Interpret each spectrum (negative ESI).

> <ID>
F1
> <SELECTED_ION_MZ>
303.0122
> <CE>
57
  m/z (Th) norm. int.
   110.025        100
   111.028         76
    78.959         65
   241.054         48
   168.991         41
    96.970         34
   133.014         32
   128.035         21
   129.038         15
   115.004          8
Tentative composition C7H12O11P-. Some main peaks are unassigned, so the spectrum may be mixed. Eluted at 539 s.

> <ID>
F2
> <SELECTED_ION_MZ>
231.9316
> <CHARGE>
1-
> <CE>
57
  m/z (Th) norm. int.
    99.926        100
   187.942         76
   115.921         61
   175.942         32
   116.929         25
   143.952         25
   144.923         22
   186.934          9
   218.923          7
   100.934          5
Reads as inorganic or metal-containing ion. Eluted at 534 s.

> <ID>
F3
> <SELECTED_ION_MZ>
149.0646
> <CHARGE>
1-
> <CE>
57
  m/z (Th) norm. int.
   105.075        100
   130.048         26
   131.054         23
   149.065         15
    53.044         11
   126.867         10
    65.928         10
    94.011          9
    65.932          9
Precursor loses H2O to 131.054, CO2 to 105.075. Eluted at 533 s.

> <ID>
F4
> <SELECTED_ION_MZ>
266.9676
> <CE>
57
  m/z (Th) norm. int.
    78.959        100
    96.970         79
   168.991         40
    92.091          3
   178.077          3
Reads as inorganic or metal-containing ion. Eluted at 527 s.

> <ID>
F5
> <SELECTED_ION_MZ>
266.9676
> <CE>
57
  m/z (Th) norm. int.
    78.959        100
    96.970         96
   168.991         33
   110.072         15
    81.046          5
Reads as inorganic or metal-containing ion. Eluted at 522 s.

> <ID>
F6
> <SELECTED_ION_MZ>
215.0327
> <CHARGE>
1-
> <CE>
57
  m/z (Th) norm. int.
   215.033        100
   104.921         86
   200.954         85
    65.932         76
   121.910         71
Tentative composition C5H12O7P-. Some main peaks are unassigned, so the spectrum may be mixed. Eluted at 530 s.

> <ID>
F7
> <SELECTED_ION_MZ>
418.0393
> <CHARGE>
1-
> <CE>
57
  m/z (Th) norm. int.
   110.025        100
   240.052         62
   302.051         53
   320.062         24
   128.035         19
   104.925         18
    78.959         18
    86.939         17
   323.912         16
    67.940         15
Precursor loses H3PO4 to 320.062. Eluted at 534 s.

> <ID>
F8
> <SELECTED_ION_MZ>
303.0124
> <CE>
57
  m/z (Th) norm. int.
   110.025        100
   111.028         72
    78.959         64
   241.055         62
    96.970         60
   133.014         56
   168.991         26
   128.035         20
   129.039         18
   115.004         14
Tentative composition C7H12O11P-. Some main peaks are unassigned, so the spectrum may be mixed. Eluted at 534 s.

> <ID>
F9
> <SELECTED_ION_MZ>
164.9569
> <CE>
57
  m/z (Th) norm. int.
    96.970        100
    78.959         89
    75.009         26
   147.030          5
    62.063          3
No confident match or formula. Eluted at 534 s.

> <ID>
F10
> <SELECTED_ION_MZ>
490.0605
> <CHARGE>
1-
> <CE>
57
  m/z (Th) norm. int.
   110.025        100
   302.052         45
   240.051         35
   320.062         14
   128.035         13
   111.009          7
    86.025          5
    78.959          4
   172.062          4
Formula candidates: C14H21NO16P-, score 0.75. The first would be C14H22NO16P as [M-H]-. If C14H21NO16P-: peaks explained: 320.062 C11H14NO10-, 302.052 C11H12NO9-, 240.051 C10H10NO6-, 128.035 C5H6NO3-, 111.009 C5H3O3-, 110.025 C5H4NO2-, 86.025 C3H4NO2-, 78.959 O3P-. Eluted at 528 s.

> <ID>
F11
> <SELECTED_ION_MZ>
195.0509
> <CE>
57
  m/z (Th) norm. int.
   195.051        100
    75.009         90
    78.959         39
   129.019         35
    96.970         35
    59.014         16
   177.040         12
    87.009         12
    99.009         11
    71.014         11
Likely Gluconic acid, O=C(O)C(O)C(O)C(O)C(O)CO or a close isomer (C6H12O7, [M-H]-). Likely class: Organooxygen compounds. Eluted at 532 s.
Possible structures for C6H12O7 [M-H]- (probability): Gluconic acid, O=C(O)C(O)C(O)C(O)C(O)CO 78%; other 22%
Fragment ions: 195.051: precursor; 177.040: C6H9O6- (loss of H2O); 129.019: C5H5O4- (loss of CH6O3); 99.009: C4H3O3- (loss of C2H8O4); 87.009: C3H3O3-; 75.009: C2H3O3-; 71.014: C3H3O2-; 59.014: C2H3O2-

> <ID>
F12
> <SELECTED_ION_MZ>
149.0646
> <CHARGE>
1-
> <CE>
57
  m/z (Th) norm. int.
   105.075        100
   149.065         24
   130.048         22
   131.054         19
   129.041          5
Precursor loses H2O to 131.054, CO2 to 105.075. Eluted at 524 s.

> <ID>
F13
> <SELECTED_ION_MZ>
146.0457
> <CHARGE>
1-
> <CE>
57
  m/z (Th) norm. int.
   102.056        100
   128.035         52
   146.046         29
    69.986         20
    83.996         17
Likely glutamic acid, NC(CCC(=O)O)C(=O)O (C5H9NO4, [M-H]-). Eluted at 541 s.
Possible structures for C5H9NO4 [M-H]- (probability): glutamic acid, NC(CCC(=O)O)C(=O)O 88%; other 12%
Fragment ions: 146.046: precursor; 128.035: C5H6NO3- (loss of H2O); 102.056: C4H8NO2- (loss of CO2)

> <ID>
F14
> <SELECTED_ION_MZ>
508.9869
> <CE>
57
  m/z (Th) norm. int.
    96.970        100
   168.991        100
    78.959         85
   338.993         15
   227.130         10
Reads as inorganic or metal-containing ion. Eluted at 528 s.

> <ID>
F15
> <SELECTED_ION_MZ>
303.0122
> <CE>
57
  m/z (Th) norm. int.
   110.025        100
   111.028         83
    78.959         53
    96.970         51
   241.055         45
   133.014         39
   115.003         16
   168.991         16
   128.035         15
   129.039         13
Tentative composition C7H12O11P-. Some main peaks are unassigned, so the spectrum may be mixed. Eluted at 525 s.

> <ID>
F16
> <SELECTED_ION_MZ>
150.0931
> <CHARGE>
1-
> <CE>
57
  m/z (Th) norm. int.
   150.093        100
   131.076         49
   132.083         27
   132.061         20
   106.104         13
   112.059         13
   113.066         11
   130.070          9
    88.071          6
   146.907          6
Precursor loses H2O to 132.083, CO2 to 106.104. Eluted at 522 s.

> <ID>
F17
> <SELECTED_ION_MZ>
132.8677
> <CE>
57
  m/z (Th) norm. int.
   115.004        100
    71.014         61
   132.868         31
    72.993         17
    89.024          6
Unassigned. The spectrum may be mixed. Eluted at 537 s.

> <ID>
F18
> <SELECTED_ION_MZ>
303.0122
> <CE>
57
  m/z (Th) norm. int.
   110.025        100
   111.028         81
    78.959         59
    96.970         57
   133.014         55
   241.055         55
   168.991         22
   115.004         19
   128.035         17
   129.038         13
Tentative composition C7H12O11P-. Some main peaks are unassigned, so the spectrum may be mixed. Eluted at 529 s.

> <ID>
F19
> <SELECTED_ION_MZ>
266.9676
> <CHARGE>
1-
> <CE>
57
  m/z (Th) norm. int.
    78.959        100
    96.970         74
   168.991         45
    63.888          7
Reads as inorganic or metal-containing ion. Eluted at 536 s.

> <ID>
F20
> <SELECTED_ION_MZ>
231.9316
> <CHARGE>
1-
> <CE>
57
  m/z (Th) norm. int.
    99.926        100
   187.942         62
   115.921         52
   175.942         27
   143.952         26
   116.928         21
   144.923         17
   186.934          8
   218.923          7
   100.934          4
Reads as inorganic or metal-containing ion. Eluted at 525 s.

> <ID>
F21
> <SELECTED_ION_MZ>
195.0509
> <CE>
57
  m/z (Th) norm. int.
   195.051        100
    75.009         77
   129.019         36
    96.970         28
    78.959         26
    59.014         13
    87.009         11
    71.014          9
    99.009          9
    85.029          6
Likely Gluconic acid, O=C(O)C(O)C(O)C(O)C(O)CO or a close isomer (C6H12O7, [M-H]-). Likely class: Organooxygen compounds. Eluted at 541 s.
Possible structures for C6H12O7 [M-H]- (probability): Gluconic acid, O=C(O)C(O)C(O)C(O)C(O)CO 78%; other 22%
Fragment ions: 195.051: precursor; 129.019: C5H5O4- (loss of CH6O3); 99.009: C4H3O3- (loss of C2H8O4); 87.009: C3H3O3-; 85.029: C4H5O2-; 75.009: C2H3O3-; 71.014: C3H3O2-; 59.014: C2H3O2-

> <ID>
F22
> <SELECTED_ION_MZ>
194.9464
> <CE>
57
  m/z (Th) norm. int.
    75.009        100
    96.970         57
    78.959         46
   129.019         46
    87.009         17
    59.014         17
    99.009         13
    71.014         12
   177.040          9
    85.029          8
Reads as salt cluster ion (C2H5O6PK-). The spectrum may be mixed. Eluted at 540 s.

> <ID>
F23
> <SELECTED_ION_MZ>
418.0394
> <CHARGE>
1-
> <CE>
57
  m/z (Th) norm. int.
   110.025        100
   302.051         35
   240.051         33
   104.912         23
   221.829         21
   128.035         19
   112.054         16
Not annotated. Eluted at 538 s.

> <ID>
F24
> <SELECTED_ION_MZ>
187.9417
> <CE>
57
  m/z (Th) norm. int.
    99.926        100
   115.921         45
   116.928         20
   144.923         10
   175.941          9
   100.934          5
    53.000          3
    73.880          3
Reads as inorganic or metal-containing ion. Eluted at 527 s.

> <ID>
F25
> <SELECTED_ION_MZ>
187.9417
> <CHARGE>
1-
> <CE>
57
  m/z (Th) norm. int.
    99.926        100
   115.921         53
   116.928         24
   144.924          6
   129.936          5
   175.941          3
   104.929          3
Reads as inorganic or metal-containing ion. Eluted at 536 s.

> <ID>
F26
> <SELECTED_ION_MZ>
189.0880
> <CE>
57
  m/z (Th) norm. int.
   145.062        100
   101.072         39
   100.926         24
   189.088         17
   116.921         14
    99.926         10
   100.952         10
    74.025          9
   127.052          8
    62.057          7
[M-H]- of C7H14N2O4; a weak lead is alanyl-threonine, CC(N)C(=O)NC(C(=O)O)C(C)O or something close to it. Likely class: Carboxylic acids and derivatives. Eluted at 521 s.
Possible structures for C7H14N2O4 [M-H]- (probability): alanyl-threonine, CC(N)C(=O)NC(C(=O)O)C(C)O 66%; other 34%
Fragment ions: 189.088: precursor; 145.062: C5H9N2O3- (loss of C2H4O); 127.052: C5H7N2O2- (loss of C2H6O2); 101.072: C4H9N2O- (loss of C3H4O3); 74.025: C2H4NO2-

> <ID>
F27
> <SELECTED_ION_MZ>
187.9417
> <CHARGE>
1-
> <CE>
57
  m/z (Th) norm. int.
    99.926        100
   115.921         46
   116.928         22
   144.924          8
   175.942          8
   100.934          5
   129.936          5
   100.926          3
Reads as inorganic or metal-containing ion. Eluted at 532 s.

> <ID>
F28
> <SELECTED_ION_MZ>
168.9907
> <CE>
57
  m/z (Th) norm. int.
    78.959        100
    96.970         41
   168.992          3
Likely Glyceraldehyde 3-phosphate, O=CC(O)COP(=O)(O)O (C3H7O6P, [M-H]-). Eluted at 539 s.
Possible structures for C3H7O6P [M-H]- (probability): Glyceraldehyde 3-phosphate, O=CC(O)COP(=O)(O)O 71%; other 29%
Fragment ions: 168.992: precursor; 96.970: H2O4P- dihydrogen phosphate; 78.959: O3P- metaphosphate

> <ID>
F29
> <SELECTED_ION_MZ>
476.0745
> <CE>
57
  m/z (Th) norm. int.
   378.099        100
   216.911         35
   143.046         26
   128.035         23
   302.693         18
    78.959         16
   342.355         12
No annotation. Eluted at 535 s.

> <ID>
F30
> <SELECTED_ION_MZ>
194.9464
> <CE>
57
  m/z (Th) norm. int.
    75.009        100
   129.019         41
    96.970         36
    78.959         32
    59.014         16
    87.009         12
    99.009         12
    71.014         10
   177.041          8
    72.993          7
Reads as salt cluster ion (C2H5O6PK-). The spectrum may be mixed. Eluted at 535 s.

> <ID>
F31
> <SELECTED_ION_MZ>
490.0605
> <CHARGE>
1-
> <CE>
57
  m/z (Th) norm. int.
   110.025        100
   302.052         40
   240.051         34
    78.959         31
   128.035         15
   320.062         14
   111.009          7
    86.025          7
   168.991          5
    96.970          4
Formula candidates: C14H21NO16P-, score 0.89. The first would be C14H22NO16P as [M-H]-. If C14H21NO16P-: peaks explained: 320.062 C11H14NO10-, 302.052 C11H12NO9-, 240.051 C10H10NO6-, 168.991 C3H6O6P-, 128.035 C5H6NO3-, 111.009 C5H3O3-, 110.025 C5H4NO2-, 96.970 H2O4P-, 86.025 C3H4NO2-, 78.959 O3P-. Eluted at 538 s.

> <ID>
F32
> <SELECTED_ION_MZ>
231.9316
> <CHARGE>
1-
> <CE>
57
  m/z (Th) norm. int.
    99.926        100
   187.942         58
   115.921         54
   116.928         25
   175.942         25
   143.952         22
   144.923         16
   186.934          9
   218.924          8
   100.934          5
Reads as inorganic or metal-containing ion. Eluted at 530 s.

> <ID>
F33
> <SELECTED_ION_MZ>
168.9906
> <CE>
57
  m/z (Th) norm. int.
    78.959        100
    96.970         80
[M-H]- of C3H7O6P; best candidate, uncertain: Glyceraldehyde 3-phosphate, O=CC(O)COP(=O)(O)O. Eluted at 535 s.
Possible structures for C3H7O6P [M-H]- (probability): Glyceraldehyde 3-phosphate, O=CC(O)COP(=O)(O)O 61%; other 39%
Fragment ions: 96.970: H2O4P- (loss of C3H4O2); 78.959: O3P- (loss of C3H6O3)

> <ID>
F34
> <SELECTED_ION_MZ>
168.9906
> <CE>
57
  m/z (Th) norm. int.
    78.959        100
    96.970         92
[M-H]- of C3H7O6P; best candidate, uncertain: Glyceraldehyde 3-phosphate, O=CC(O)COP(=O)(O)O. Eluted at 530 s.
Possible structures for C3H7O6P [M-H]- (probability): Glyceraldehyde 3-phosphate, O=CC(O)COP(=O)(O)O 61%; other 39%
Fragment ions: 96.970: H2O4P- (loss of C3H4O2); 78.959: O3P- (loss of C3H6O3)

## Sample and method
Sample origin: Homo sapiens
Instrument: Thermo Q Exactive HF hybrid Orbitrap
This injection: time: 4 days; strain: A549; material: A549 cells; treatment: mock infection (DMEM only); genotype: Human
Project: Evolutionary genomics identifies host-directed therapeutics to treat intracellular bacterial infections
